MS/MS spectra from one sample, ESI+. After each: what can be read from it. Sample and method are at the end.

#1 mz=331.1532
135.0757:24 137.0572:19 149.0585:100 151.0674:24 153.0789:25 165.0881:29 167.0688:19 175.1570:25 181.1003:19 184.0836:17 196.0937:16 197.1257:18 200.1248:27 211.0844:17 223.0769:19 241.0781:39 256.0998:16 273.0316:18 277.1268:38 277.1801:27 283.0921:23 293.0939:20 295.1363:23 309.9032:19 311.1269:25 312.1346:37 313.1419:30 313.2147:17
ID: Composition C19H23O5+; not identified further. A better scan would help confirm this. Some main peaks are unassigned, so the spectrum may be mixed. Elutes at 2.8 min.

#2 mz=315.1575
97.9631:8 98.9740:9 125.0907:10 149.0597:100[C9H9O2+] 151.0355:8 167.0702:5[C9H11O3+] 195.0832:6 207.0841:8 208.0817:5 211.0756:35[C14H11O2+] 225.0880:6 226.0954:10 232.0684:7 237.1618:5[C18H21+ (loss of CH2O4)] 237.2231:7 241.0689:5 253.0854:8[C16H13O3+ (loss of C3H10O)] 255.1044:8 274.0659:14 277.1200:11 279.1383:28[C19H19O2+ (loss of 2 H2O)] 280.1369:12 295.2119:8 297.1503:15[C19H21O3+ (loss of H2O)] 298.1559:8 299.1322:7 313.1480:10 313.2953:6
ID: Likely formula C19H22O4 ([M+H]+, ion C19H23O4+). Confidence 0.82. Elutes at 2.7 min.

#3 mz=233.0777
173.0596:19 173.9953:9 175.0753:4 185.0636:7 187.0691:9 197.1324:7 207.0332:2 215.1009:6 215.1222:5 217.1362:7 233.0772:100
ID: Best ion formula, uncertain: C11H14NaO4+. A better scan would help confirm this. Elutes at 2.6 min.

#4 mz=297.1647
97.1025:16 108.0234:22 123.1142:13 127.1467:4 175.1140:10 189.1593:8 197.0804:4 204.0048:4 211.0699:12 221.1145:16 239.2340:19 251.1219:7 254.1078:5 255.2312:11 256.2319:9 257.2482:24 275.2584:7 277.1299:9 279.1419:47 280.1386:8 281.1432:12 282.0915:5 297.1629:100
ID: Precursor loses NH3 to 280.1386, C2H6O to 251.1219. Low-mass fragments fit 127.1467 C9H19+. Elutes at 2.7 min.

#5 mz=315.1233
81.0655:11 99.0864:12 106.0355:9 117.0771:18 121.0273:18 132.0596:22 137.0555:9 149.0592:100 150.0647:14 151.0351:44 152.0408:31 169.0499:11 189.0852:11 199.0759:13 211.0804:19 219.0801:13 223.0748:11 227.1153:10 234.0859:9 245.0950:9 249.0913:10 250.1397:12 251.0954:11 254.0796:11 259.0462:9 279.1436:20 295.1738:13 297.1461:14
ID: Best ion formula, uncertain: C18H19O5+. A better scan would help confirm this. Some main peaks are unassigned, so the spectrum may be mixed. Elutes at 2.9 min.

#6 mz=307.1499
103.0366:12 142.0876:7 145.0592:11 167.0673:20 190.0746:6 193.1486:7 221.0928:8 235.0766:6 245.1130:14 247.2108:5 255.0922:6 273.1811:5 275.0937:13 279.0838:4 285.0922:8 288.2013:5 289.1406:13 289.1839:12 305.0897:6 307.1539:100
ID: Best ion formula, uncertain: C15H24NaO5+. A better scan would help confirm this. Elutes at 2.9 min.

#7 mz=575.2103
183.0608:8 211.0998:7 213.0555:6[C13H9O3+] 221.1183:6[C13H17O3+] 225.1064:7 225.1738:2 232.0340:7 235.0974:5[C13H15O4+] 249.1047:6 250.1090:7 265.1016:8[C21H13+] 267.1612:6 287.0565:8[C15H11O6+] 313.0892:8 318.2016:9 330.1588:7 333.1978:5 335.1881:5 337.0957:5 339.2301:5 365.1897:4 497.1614:5[C21H30NaO12+ (loss of C6H6)] 505.1462:5 505.7576:6 527.1223:5 549.1418:4 573.2043:4 575.2138:100[C27H36NaO12+ precursor]
ID: Best ion formula, uncertain: C27H36NaO12+. A better scan would help confirm this. Confidence 0.73. Elutes at 2.9 min.

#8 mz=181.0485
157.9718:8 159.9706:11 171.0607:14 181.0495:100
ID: Best ion formula, uncertain: C9H9O4+. A better scan would help confirm this. Elutes at 2.8 min.

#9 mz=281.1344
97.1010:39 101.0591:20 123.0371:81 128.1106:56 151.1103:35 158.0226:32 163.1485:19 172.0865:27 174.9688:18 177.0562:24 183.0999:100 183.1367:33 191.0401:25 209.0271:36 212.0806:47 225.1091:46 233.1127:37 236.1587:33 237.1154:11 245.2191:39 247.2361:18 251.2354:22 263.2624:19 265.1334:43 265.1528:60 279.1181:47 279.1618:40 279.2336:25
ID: Low-mass fragments fit 163.1485 C12H19+, 97.1010 C7H13+. Elutes at 2.8 min.

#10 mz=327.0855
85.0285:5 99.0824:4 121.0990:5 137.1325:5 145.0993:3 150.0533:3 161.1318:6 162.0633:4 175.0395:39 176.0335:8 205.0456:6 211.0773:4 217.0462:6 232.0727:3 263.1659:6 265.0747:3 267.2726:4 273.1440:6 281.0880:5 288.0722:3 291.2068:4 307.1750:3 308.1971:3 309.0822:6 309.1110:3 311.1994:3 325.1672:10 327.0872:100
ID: Best ion formula, uncertain: C18H15O6+. Elutes at 2.7 min.

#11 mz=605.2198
101.0503:5 164.0765:2 167.0655:5 181.0471:4[C7H10NaO4+] 209.0793:3 249.1122:11[C14H17O4+] 250.1322:4 266.0743:3 267.1640:3 268.1221:2 280.1446:2 287.0585:3[C8H15O11+] 291.1242:4[C16H19O5+] 306.0766:3 309.1753:3 323.1007:3 342.0954:2 344.1420:2 361.1680:3[C13H29O11+] 365.1350:2[C20H22NaO5+] 379.2048:3 385.0775:3[C16H17O11+] 445.1866:2[C24H29O8+] 517.1664:3 575.1805:2 589.3792:3 591.1974:2 605.2226:100[C28H38NaO13+ precursor]
ID: Tentatively Lyoniresinol 9'-glucoside, COc1cc(C2c3c(cc(OC)c(O)c3OC)CC(CO)C2COC2OC(CO)C(O)C(O)C2O)cc(OC)c1O or a related isomer (C28H38O13, [M+Na]+). Confidence 0.61. Elutes at 2.7 min.
Structure candidates for C28H38O13 [M+Na]+, most likely first: 0.61 Lyoniresinol 9'-glucoside, COc1cc(C2c3c(cc(OC)c(O)c3OC)CC(CO)C2COC2OC(CO)C(O)C(O)C2O)cc(OC)c1O | 0.39 other

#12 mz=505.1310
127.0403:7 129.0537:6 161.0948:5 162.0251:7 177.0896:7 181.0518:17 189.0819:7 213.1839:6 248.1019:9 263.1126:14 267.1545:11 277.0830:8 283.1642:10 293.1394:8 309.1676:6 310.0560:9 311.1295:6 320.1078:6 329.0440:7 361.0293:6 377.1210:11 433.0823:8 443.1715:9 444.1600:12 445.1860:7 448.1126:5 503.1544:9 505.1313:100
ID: Best ion formula, uncertain: C22H26NaO12+. A better scan would help confirm this. Elutes at 2.8 min.

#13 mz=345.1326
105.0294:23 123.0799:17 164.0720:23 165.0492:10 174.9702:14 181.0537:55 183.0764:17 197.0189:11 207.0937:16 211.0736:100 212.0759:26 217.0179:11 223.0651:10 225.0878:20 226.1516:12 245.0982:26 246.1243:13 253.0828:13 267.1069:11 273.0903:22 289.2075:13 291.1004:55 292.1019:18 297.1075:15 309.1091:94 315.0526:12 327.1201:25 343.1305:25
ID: Likely formula C19H20O6 ([M+H]+, ion C19H21O6+). Some main peaks are unassigned, so the spectrum may be mixed. Elutes at 2.7 min.

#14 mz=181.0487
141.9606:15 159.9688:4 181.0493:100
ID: Best ion formula, uncertain: C9H9O4+. A better scan would help confirm this. Elutes at 2.8 min.

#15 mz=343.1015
99.0451:9[C5H7O2+] 126.0629:4 151.0734:6 151.1100:8 163.0753:46[C10H11O2+] 164.0806:5 173.1253:6 175.1145:6 181.0486:100[C9H9O4+] 182.0513:13 182.0831:6 183.0613:5 199.0593:8[C9H11O5+] 209.1574:4 211.0700:8 213.1703:5 215.1462:5 222.0598:5 255.0786:5 265.0169:6 271.1219:6 307.1190:4 323.2971:5 325.0949:18 325.2047:4 341.1921:10 341.2557:8 343.1040:16[C15H19O9+ precursor]
ID: Likely formula C15H18O9 ([M+H]+, ion C15H19O9+). A better scan would help confirm this. Confidence 0.77. Elutes at 2.7 min.

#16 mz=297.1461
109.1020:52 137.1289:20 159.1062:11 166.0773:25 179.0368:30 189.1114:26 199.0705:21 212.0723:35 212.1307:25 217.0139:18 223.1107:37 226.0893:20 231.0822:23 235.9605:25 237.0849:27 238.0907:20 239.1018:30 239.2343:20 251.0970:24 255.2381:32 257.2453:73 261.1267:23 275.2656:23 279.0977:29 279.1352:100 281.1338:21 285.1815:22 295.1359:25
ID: Precursor loses H2O to 279.1352, 2 H2O to 261.1267. Low-mass fragments fit 109.1020 C8H13+. Elutes at 2.8 min.

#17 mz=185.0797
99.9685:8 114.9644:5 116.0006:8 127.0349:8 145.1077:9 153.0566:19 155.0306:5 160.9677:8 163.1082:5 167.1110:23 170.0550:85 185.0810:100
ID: Composition C9H13O4+; not identified further. A better scan would help confirm this. Some main peaks are unassigned, so the spectrum may be mixed. Elutes at 2.7 min.

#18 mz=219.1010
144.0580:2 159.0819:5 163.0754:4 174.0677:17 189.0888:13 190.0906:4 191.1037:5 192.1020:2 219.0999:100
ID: Composition C13H15O3+; not identified further. A better scan would help confirm this. Elutes at 2.7 min.

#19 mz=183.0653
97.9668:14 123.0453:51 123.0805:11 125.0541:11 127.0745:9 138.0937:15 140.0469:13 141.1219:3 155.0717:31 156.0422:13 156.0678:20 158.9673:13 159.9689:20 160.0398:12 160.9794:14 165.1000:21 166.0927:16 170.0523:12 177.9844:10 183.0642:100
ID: Likely formula C9H10O4 ([M+H]+, ion C9H11O4+). Elutes at 2.7 min.

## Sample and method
Mass spectrometer: maXis
Sample metadata: run type: blank
Study: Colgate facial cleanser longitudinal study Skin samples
